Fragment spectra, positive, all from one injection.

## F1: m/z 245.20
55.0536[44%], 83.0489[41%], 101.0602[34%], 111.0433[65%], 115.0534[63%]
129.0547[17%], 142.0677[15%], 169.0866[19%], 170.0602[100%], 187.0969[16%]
Likely inorganic or metal-containing ion. This scan alone may not settle the call. (p = 0.78). RT = 6.6 min

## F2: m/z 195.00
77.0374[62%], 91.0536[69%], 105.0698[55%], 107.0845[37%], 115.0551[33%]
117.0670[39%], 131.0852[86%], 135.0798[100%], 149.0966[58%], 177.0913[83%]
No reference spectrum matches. No confident formula. RT = 7.0 min

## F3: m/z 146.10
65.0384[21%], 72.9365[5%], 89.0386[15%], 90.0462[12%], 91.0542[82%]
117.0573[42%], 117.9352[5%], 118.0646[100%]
Likely inorganic or metal-containing ion. This scan alone may not settle the call. (p = 0.78) The spectrum may be mixed. RT = 6.7 min

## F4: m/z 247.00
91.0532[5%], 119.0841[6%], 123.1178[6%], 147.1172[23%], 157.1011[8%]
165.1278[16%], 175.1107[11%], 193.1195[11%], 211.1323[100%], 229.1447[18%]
Likely inorganic or metal-containing ion. This scan alone may not settle the call. (p = 0.78). RT = 7.4 min

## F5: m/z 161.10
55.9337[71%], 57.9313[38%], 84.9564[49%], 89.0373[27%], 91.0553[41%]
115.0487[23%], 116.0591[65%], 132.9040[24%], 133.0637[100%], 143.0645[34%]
Likely inorganic or metal-containing ion. This scan alone may not settle the call. (p = 0.78). RT = 7.1 min

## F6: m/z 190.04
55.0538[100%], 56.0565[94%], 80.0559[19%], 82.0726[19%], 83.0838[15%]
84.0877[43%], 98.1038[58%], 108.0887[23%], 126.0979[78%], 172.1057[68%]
Likely inorganic or metal-containing ion. This scan alone may not settle the call. (p = 0.78). RT = 7.2 min

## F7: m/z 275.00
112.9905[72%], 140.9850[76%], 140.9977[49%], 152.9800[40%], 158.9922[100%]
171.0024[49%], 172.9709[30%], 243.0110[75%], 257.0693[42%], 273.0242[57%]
Likely inorganic or metal-containing ion. This scan alone may not settle the call. (p = 0.78). RT = 6.6 min

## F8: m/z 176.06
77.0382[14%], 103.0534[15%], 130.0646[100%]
Likely inorganic or metal-containing ion. This scan alone may not settle the call. (p = 0.78). RT = 7.2 min

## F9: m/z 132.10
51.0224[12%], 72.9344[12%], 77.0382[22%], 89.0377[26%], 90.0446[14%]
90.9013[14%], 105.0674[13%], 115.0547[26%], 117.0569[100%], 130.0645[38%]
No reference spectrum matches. No confident formula. The spectrum may be mixed. RT = 7.1 min

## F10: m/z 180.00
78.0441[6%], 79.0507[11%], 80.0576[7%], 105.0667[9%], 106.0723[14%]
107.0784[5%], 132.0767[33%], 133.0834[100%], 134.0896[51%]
Likely inorganic or metal-containing ion. This scan alone may not settle the call. (p = 0.78). RT = 7.1 min

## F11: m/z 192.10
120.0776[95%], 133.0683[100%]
Likely inorganic or metal-containing ion. This scan alone may not settle the call. (p = 0.78). RT = 7.3 min

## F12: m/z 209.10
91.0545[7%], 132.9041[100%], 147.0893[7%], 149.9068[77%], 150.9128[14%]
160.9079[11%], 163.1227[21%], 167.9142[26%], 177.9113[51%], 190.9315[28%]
Likely inorganic or metal-containing ion. (p = 0.80). RT = 7.1 min

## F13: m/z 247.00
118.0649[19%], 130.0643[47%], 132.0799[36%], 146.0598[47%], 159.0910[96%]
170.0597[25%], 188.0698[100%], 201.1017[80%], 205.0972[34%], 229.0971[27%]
Likely inorganic or metal-containing ion. This scan alone may not settle the call. (p = 0.78). RT = 6.5 min

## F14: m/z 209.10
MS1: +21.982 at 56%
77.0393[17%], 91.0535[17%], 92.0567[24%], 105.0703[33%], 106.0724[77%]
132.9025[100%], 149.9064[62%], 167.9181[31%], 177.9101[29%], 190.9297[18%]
Likely inorganic or metal-containing ion. This scan alone may not settle the call. (p = 0.78). RT = 6.6 min

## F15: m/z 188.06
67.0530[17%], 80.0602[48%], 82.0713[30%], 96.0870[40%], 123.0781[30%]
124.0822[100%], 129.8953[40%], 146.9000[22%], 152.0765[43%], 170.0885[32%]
Likely inorganic or metal-containing ion. This scan alone may not settle the call. (p = 0.78). RT = 7.3 min

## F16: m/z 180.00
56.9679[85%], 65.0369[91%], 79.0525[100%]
Likely inorganic or metal-containing ion. This scan alone may not settle the call. (p = 0.78). RT = 6.5 min

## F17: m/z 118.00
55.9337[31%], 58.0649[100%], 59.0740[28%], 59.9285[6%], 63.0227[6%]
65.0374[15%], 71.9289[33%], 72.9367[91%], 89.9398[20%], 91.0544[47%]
Likely inorganic or metal-containing ion. This scan alone may not settle the call. (p = 0.78). RT = 6.7 min

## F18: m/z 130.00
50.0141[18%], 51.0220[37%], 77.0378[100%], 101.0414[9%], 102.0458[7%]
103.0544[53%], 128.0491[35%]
Likely inorganic or metal-containing ion. This scan alone may not settle the call. (p = 0.78). RT = 7.2 min

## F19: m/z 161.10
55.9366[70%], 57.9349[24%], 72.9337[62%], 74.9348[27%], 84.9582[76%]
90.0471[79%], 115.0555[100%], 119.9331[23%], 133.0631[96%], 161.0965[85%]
Likely inorganic or metal-containing ion. This scan alone may not settle the call. (p = 0.78). RT = 6.7 min

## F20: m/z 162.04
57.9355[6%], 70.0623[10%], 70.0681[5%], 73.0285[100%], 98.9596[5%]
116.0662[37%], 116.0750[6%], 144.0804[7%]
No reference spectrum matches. No confident formula. By mass alone: 73.0285 C3H5O2+. RT = 7.0 min

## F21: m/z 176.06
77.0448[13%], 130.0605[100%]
Likely inorganic or metal-containing ion. This scan alone may not settle the call. (p = 0.78). RT = 6.6 min

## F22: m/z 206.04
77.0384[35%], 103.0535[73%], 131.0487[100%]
Likely inorganic or metal-containing ion. This scan alone may not settle the call. (p = 0.78). RT = 7.0 min

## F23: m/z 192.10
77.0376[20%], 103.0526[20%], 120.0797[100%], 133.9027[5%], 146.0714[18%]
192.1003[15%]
Likely inorganic or metal-containing ion. This scan alone may not settle the call. (p = 0.78). RT = 6.6 min

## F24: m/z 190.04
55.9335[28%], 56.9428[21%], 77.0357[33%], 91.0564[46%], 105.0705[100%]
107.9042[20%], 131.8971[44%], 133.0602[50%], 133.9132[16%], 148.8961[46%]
Likely inorganic or metal-containing ion. This scan alone may not settle the call. (p = 0.78). RT = 6.6 min

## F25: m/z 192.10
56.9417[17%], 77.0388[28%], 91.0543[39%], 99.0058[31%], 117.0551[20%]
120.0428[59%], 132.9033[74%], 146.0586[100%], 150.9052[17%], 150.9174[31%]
Likely inorganic or metal-containing ion. This scan alone may not settle the call. (p = 0.78). RT = 7.1 min

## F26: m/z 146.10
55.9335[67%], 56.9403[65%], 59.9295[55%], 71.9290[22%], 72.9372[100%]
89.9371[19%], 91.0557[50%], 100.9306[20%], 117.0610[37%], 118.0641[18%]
Likely inorganic or metal-containing ion. (p = 0.80). RT = 7.1 min

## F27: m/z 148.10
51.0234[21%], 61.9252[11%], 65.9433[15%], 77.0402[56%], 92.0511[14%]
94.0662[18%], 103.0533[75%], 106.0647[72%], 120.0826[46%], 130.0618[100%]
Likely inorganic or metal-containing ion. This scan alone may not settle the call. (p = 0.78). RT = 6.9 min

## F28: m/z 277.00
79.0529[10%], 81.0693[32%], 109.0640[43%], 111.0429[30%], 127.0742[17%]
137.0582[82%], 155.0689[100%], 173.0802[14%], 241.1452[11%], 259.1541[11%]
Likely inorganic or metal-containing ion. This scan alone may not settle the call. (p = 0.78). RT = 6.7 min

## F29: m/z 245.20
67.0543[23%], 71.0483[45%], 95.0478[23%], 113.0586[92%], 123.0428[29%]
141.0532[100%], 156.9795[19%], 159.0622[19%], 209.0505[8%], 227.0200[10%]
Likely inorganic or metal-containing ion. This scan alone may not settle the call. (p = 0.78). RT = 7.3 min

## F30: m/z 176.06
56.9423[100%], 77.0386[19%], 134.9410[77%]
Likely inorganic or metal-containing ion. This scan alone may not settle the call. (p = 0.78). RT = 6.7 min

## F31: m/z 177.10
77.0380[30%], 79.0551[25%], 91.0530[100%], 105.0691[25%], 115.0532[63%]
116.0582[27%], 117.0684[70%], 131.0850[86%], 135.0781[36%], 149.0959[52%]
Likely inorganic or metal-containing ion. This scan alone may not settle the call. (p = 0.78). RT = 7.0 min

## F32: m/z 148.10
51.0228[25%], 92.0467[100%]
Likely inorganic or metal-containing ion. This scan alone may not settle the call. (p = 0.78). RT = 7.2 min

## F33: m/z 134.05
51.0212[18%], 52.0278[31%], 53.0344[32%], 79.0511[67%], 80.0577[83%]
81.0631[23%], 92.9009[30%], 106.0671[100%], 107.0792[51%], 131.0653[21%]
Likely inorganic or metal-containing ion. This scan alone may not settle the call. (p = 0.78). RT = 7.1 min

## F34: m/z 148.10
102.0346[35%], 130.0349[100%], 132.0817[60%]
Likely inorganic or metal-containing ion. This scan alone may not settle the call. (p = 0.78). RT = 7.3 min

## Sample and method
Organism: Mus musculus
Mass spectrometer: ABI Sciex 5600 TripleTOF
Preparation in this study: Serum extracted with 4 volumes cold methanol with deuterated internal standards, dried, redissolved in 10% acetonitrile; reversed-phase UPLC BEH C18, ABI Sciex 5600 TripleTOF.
Material: serum
Treatment: none (chow diet)
Genotype: wild type
Sample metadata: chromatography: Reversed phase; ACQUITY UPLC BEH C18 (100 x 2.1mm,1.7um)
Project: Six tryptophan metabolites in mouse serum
